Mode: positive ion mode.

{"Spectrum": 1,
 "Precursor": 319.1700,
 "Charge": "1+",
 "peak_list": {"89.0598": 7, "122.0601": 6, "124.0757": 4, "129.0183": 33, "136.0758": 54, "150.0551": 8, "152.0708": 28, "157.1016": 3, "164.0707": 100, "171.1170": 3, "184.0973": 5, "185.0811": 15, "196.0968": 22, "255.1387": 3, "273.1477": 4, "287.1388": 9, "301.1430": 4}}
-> Low-mass fragments fit 89.0598 C4H9O2+. No confident formula. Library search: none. Retention time: 5.9 min.

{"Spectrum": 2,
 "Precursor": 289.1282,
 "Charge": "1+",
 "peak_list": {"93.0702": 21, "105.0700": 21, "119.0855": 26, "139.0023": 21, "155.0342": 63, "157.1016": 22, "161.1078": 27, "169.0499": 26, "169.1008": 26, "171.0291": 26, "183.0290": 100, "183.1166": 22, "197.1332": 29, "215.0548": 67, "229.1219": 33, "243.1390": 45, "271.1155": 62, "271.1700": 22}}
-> Best ion formula, uncertain: C13H21O7+. This ion alone may not settle the call. Retention time: 5.9 min.
Peaks:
m/z 93.0702 C7H9+
m/z 105.0700 C8H9+
m/z 119.0855 C9H11+
m/z 155.0342 C7H7O4+
m/z 157.1016 C12H13+
m/z 169.0499 C8H9O4+
m/z 171.0291 C7H7O5+
m/z 215.0548 C9H11O6+ (C4H10O lost)

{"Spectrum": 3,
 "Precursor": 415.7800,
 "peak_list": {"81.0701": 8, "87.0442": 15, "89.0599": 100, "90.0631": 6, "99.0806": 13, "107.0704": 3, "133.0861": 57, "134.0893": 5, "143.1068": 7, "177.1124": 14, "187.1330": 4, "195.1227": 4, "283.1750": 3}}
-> Low-mass fragments fit 143.1068 C8H15O2+, 133.0861 C6H13O3+, 99.0806 C6H11O+, 89.0599 C4H9O2+, 87.0442 C4H7O2+, 81.0701 C6H9+. Often a marker: 133.0861 (polyethylene glycol unit), 89.0599 (polyethylene glycol unit); isomers are possible. No confident formula. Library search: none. Retention time: 5.9 min.

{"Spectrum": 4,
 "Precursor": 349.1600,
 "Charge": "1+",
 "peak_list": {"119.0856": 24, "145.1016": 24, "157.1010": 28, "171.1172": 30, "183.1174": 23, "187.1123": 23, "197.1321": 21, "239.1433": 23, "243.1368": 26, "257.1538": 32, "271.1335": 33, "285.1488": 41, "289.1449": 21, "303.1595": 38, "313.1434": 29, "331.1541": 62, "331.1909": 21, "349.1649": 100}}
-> Likely calcium adduct ion: CaC14H31NO4S+. Retention time: 5.9 min.

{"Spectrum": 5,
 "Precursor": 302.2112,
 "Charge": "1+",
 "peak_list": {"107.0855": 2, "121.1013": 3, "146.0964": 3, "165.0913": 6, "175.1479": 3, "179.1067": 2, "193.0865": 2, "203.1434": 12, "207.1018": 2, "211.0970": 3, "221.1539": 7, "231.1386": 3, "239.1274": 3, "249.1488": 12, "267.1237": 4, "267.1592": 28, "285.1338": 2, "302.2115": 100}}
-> Low-mass fragments fit 146.0964 C10H12N+, 121.1013 C9H13+, 107.0855 C8H11+. No confident formula. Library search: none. Retention time: 6.0 min.

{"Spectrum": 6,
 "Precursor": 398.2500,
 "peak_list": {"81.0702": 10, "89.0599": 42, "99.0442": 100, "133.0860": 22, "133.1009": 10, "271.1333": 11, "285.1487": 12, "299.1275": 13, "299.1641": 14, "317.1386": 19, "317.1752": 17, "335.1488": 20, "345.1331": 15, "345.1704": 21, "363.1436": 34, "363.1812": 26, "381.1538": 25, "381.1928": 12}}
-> Low-mass fragments fit 133.1009 C10H13+, 133.0860 C6H13O3+, 99.0442 C5H7O2+, 89.0599 C4H9O2+, 81.0702 C6H9+. Often a marker: 133.0860 (polyethylene glycol unit), 89.0599 (polyethylene glycol unit); isomers are possible. No confident formula. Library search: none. Retention time: 6.0 min.

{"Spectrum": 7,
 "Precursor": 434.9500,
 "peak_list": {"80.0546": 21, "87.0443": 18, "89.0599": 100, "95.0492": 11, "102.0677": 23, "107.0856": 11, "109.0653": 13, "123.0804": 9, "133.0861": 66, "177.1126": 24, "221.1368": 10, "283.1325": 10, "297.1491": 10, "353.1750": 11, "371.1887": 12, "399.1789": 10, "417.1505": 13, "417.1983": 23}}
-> Low-mass fragments fit 133.0861 C6H13O3+, 123.0804 C8H11O+, 109.0653 C7H9O+, 107.0856 C8H11+, 95.0492 C6H7O+, 89.0599 C4H9O2+, 87.0443 C4H7O2+. Often a marker: 133.0861 (polyethylene glycol unit), 89.0599 (polyethylene glycol unit); isomers are possible. No confident formula. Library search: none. Retention time: 6.0 min.

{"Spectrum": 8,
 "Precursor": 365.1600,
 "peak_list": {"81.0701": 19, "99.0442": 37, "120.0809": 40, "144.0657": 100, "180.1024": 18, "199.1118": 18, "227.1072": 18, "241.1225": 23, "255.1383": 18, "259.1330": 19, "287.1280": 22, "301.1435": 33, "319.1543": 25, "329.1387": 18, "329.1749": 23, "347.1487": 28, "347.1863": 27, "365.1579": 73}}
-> Mass differences fit H2O to 347.1487, 2 H2O to 329.1387, CH2O2 to 319.1543, CH2O2 + H2O to 301.1435. Low-mass fragments fit 144.0657 C6H10NO3+, 120.0809 C8H10N+, 99.0442 C5H7O2+, 81.0701 C6H9+. Often a marker: 120.0809 (phenylalanine immonium); isomers are possible. No confident formula. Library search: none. Retention time: 6.0 min.

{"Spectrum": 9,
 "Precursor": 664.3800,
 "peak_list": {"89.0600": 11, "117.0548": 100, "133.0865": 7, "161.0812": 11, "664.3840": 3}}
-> Low-mass fragments fit 161.0812 C7H13O4+, 133.0865 C6H13O3+, 117.0548 C5H9O3+, 89.0600 C4H9O2+. No confident formula. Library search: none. Retention time: 6.0 min.

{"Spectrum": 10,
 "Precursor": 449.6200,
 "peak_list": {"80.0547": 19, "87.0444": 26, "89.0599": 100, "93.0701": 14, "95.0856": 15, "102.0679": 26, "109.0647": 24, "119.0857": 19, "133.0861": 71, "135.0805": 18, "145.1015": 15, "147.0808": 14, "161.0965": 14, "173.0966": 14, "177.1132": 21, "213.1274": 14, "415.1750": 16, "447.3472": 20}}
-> Low-mass fragments fit 145.1015 C11H13+, 135.0805 C9H11O+, 133.0861 C6H13O3+, 119.0857 C9H11+, 109.0647 C7H9O+, 95.0856 C7H11+, 93.0701 C7H9+, 89.0599 C4H9O2+, 87.0444 C4H7O2+. Often a marker: 133.0861 (polyethylene glycol unit), 89.0599 (polyethylene glycol unit); isomers are possible. No confident formula. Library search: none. Retention time: 6.0 min.

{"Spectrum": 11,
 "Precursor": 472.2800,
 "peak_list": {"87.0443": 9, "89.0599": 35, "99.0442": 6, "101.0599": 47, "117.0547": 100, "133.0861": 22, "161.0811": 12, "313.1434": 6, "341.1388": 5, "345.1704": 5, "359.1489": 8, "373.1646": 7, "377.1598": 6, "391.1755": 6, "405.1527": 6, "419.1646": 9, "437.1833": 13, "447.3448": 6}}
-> Low-mass fragments fit 161.0811 C7H13O4+, 133.0861 C6H13O3+, 117.0547 C5H9O3+, 101.0599 C5H9O2+, 99.0442 C5H7O2+, 89.0599 C4H9O2+, 87.0443 C4H7O2+. Often a marker: 133.0861 (polyethylene glycol unit), 89.0599 (polyethylene glycol unit); isomers are possible. No confident formula. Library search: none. Retention time: 6.1 min.

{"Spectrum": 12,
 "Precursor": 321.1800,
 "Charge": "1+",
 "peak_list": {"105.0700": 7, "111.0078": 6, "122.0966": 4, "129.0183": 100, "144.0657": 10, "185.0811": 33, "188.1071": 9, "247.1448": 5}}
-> Low-mass fragments fit 144.0657 C6H10NO3+, 111.0078 C5H3O3+, 105.0700 C8H9+. Formula candidates: C17H25N2O4+, score 0.09. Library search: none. Retention time: 6.2 min.

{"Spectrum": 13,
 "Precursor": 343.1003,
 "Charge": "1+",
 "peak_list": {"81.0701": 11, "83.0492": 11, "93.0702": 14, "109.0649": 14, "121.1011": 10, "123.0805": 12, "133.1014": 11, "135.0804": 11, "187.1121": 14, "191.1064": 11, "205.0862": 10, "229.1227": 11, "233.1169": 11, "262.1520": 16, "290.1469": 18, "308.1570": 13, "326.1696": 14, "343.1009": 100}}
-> C13H20NaO9+; most likely C13H20O9 as [M+Na]+. No structure assigned. Likely class: Carboxylic acids and derivatives. This ion alone may not settle the call. Retention time: 6.2 min.
Peaks:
m/z 81.0701 C6H9+
m/z 83.0492 C5H7O+
m/z 93.0702 C7H9+
m/z 109.0649 C7H9O+
m/z 121.1011 C9H13+
m/z 123.0805 C8H11O+
m/z 133.1014 C10H13+
m/z 135.0804 C9H11O+
m/z 191.1064 C12H15O2+
m/z 205.0862 C12H13O3+
m/z 343.1009 precursor

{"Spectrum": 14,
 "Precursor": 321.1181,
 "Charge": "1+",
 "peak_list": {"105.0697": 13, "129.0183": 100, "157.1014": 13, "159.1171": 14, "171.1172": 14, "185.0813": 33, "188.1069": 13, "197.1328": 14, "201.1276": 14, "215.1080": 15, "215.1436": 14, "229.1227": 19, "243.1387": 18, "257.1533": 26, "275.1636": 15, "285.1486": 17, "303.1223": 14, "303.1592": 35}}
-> The ion is C13H21O9+. This ion alone may not settle the call. Retention time: 6.2 min.

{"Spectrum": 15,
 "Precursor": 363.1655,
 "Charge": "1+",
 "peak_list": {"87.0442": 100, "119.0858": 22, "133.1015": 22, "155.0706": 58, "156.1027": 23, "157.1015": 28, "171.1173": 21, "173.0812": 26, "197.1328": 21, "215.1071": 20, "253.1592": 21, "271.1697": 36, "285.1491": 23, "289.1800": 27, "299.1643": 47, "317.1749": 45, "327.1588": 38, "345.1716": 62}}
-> [M+H]+ of C16H26O9; a weak lead is CC(O)CC(=O)OC(C)CC(=O)OC(C)CC(=O)OC(C)CC(=O)O or something close to it. Retention time: 6.2 min.
Peaks:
m/z 87.0442 C4H7O2+
m/z 119.0858 C9H11+
m/z 133.1015 C10H13+
m/z 155.0706 C8H11O3+
m/z 157.1015 C12H13+
m/z 171.1173 C13H15+
m/z 173.0812 C8H13O4+
m/z 197.1328 C15H17+
m/z 215.1071 C14H15O2+
Candidates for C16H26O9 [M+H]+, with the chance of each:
CC(O)CC(=O)OC(C)CC(=O)OC(C)CC(=O)OC(C)CC(=O)O (0.35)
none of these (0.65)

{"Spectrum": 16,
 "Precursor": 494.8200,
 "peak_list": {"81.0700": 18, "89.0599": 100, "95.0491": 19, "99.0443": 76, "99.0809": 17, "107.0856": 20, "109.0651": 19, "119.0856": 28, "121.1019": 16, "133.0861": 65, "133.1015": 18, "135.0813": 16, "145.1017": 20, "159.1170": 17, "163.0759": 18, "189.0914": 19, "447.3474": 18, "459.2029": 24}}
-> Low-mass fragments fit 159.1170 C12H15+, 145.1017 C11H13+, 135.0813 C9H11O+, 133.1015 C10H13+, 133.0861 C6H13O3+, 121.1019 C9H13+, 119.0856 C9H11+, 109.0651 C7H9O+, 107.0856 C8H11+, 99.0809 C6H11O+, 99.0443 C5H7O2+, 95.0491 C6H7O+, 89.0599 C4H9O2+, 81.0700 C6H9+. Often a marker: 133.0861 (polyethylene glycol unit), 89.0599 (polyethylene glycol unit); isomers are possible. No confident formula. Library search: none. Retention time: 6.3 min.

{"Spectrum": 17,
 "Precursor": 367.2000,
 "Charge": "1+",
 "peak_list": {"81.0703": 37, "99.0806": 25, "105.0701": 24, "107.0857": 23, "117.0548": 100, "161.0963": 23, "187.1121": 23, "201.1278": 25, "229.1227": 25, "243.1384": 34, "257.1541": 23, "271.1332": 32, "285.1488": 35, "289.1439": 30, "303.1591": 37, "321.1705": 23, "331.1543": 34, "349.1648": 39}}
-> Low-mass fragments fit 117.0548 C5H9O3+, 107.0857 C8H11+, 105.0701 C8H9+, 99.0806 C6H11O+, 81.0703 C6H9+. No confident formula. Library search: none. Retention time: 6.4 min.

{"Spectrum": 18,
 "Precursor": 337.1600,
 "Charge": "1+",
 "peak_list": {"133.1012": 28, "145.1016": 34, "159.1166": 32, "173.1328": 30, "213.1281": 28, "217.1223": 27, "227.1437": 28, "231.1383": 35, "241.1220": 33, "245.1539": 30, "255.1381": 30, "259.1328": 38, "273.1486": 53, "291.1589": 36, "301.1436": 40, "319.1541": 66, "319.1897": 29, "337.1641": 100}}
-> Likely calcium adduct ion: CaC13H31NO4S+. Retention time: 6.5 min.

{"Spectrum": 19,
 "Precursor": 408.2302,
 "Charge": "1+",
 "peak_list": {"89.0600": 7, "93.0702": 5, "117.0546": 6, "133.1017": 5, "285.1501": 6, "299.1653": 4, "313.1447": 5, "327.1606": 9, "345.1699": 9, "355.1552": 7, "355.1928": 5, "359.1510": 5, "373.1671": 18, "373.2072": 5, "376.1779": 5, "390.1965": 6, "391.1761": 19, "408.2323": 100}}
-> Low-mass fragments fit 133.1017 C10H13+, 117.0546 C5H9O3+, 93.0702 C7H9+, 89.0600 C4H9O2+. Often a marker: 89.0600 (polyethylene glycol unit); isomers are possible. No confident formula. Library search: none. Retention time: 6.6 min.

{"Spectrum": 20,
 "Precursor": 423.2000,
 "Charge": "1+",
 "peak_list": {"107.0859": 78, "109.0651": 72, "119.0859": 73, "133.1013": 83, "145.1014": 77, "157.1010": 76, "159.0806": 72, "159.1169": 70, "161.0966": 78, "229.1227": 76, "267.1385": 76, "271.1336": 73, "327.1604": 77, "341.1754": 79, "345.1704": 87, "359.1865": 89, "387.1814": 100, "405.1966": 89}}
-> C22H31O8+; most likely C22H30O8 as [M+H]+. No structure assigned. This scan alone may not settle the call. Retention time: 6.7 min.
Peaks:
m/z 107.0859 C8H11+
m/z 109.0651 C7H9O+
m/z 119.0859 C9H11+
m/z 133.1013 C10H13+
m/z 145.1014 C11H13+
m/z 157.1010 C12H13+
m/z 159.0806 C11H11O+
m/z 159.1169 C12H15+
m/z 161.0966 C11H13O+
m/z 229.1227 C15H17O2+
m/z 271.1336 C17H19O3+
m/z 327.1604 C20H23O4+ (C2H8O4 lost)
m/z 341.1754 C21H25O4+ (CH6O4 lost)
m/z 345.1704 C20H25O5+ (C2H6O3 lost)
m/z 359.1865 C21H27O5+ (CH2O2 + H2O lost)
m/z 387.1814 C22H27O6+ (2 H2O lost)

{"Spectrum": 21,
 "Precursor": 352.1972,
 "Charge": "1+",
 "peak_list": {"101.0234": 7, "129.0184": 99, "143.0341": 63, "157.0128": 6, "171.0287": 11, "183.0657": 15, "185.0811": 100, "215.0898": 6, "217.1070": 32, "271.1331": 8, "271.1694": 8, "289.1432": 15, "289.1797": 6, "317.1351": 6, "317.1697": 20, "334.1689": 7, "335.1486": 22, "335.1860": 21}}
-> C15H30NO8+; most likely C15H26O8 as [M+NH4]+. No structure assigned. Likely class: Carboxylic acids and derivatives. This scan alone may not settle the call. Retention time: 6.9 min.
Peaks:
m/z 101.0234 C4H5O3+
m/z 129.0184 C5H5O4+
m/z 143.0341 C6H7O4+
m/z 157.0128 C6H5O5+
m/z 171.0287 C7H7O5+
m/z 183.0657 C9H11O4+
m/z 185.0811 C9H13O4+
m/z 217.1070 C10H17O5+

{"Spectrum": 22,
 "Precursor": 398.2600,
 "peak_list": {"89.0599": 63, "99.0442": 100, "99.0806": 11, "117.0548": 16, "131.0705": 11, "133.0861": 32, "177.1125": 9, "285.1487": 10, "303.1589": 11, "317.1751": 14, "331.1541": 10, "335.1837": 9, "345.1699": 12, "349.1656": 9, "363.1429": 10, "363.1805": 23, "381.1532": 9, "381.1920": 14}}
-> Low-mass fragments fit 133.0861 C6H13O3+, 131.0705 C6H11O3+, 117.0548 C5H9O3+, 99.0806 C6H11O+, 99.0442 C5H7O2+, 89.0599 C4H9O2+. Often a marker: 133.0861 (polyethylene glycol unit), 89.0599 (polyethylene glycol unit); isomers are possible. No confident formula. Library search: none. Retention time: 7.0 min.

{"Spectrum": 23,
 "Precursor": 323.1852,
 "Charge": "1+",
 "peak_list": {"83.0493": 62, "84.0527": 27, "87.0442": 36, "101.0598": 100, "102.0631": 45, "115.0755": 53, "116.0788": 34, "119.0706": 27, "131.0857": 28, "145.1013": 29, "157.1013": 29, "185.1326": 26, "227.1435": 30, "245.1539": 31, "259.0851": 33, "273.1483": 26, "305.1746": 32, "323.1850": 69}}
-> Best ion formula, uncertain: C18H27O5+. Retention time: 7.1 min.
Peaks:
m/z 83.0493 C5H7O+
m/z 87.0442 C4H7O2+
m/z 101.0598 C5H9O2+
m/z 115.0755 C6H11O2+
m/z 119.0706 C5H11O3+
m/z 131.0857 C10H11+
m/z 145.1013 C11H13+
m/z 157.1013 C12H13+
m/z 185.1326 C14H17+
m/z 227.1435 C16H19O+ (C2H8O4 lost)
m/z 245.1539 C16H21O2+ (C2H6O3 lost)
m/z 273.1483 C17H21O3+ (CH6O2 lost)
m/z 305.1746 C18H25O4+ (H2O lost)
m/z 323.1850 precursor

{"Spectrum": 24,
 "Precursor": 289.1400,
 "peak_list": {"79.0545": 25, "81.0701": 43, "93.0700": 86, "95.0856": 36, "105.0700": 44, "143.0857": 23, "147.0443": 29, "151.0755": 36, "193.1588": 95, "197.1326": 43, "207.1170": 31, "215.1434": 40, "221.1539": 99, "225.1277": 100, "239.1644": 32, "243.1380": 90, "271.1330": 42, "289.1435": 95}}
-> Low-mass fragments fit 105.0700 C8H9+, 95.0856 C7H11+, 93.0700 C7H9+, 81.0701 C6H9+, 79.0545 C6H7+. No confident formula. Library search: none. Retention time: 7.1 min.

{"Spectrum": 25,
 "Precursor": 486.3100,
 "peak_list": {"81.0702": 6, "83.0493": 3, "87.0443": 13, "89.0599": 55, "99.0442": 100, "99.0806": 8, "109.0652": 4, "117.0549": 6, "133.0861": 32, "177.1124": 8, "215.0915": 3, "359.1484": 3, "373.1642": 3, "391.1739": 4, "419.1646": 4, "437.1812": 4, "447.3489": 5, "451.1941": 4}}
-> Low-mass fragments fit 133.0861 C6H13O3+, 117.0549 C5H9O3+, 99.0806 C6H11O+, 99.0442 C5H7O2+, 89.0599 C4H9O2+, 87.0443 C4H7O2+, 81.0702 C6H9+. Often a marker: 133.0861 (polyethylene glycol unit), 89.0599 (polyethylene glycol unit); isomers are possible. Formula candidates: C22H48NO8S+, score 0.09. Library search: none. Retention time: 7.3 min.

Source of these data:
Source given for the study: Coral reef
Sample: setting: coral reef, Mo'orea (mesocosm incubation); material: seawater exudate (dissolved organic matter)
Dataset: IIN - Coral Reef Metabolites Moorea
